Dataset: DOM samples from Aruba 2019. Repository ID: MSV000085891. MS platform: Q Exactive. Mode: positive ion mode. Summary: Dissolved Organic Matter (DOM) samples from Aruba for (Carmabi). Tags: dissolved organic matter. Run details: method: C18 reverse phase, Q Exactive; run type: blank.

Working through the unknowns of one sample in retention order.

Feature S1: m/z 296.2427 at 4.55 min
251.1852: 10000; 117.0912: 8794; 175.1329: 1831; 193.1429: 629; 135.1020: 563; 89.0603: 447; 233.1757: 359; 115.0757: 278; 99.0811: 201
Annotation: [M+NH4]+ of C14H30O5; best candidate, uncertain: CCOCC(C)OCC(C)OCC(C)OCC(C)O. Class: Organooxygen compounds.
Candidates for C14H30O5 [M+NH4]+, with the chance of each: CCOCC(C)OCC(C)OCC(C)OCC(C)O, p=62%; 2-[2-[2-(2-ethoxypropoxy)propoxy]propoxy]propan-1-ol, CCOC(C)COC(C)COC(C)COC(C)CO, p=6%; other, p=32%
Peaks: 251.1852 C12H27O5+ (C2H7N lost); 193.1429 C9H21O4+; 135.1020 C6H15O3+; 117.0912 C6H13O2+; 89.0603 C4H9O2+

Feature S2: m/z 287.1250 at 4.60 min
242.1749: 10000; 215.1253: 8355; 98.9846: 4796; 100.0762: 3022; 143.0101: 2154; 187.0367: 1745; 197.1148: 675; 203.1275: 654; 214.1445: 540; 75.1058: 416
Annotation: Best ion formula, uncertain: C15H20NaO4+. This ion alone may not settle the call.

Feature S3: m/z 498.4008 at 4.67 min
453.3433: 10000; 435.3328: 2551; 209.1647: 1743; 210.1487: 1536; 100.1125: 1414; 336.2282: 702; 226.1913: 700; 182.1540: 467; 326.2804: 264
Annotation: Mass differences fit C2H7N to 453.3433. By mass alone: 100.1125 C6H14N+. No confident formula. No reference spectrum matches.
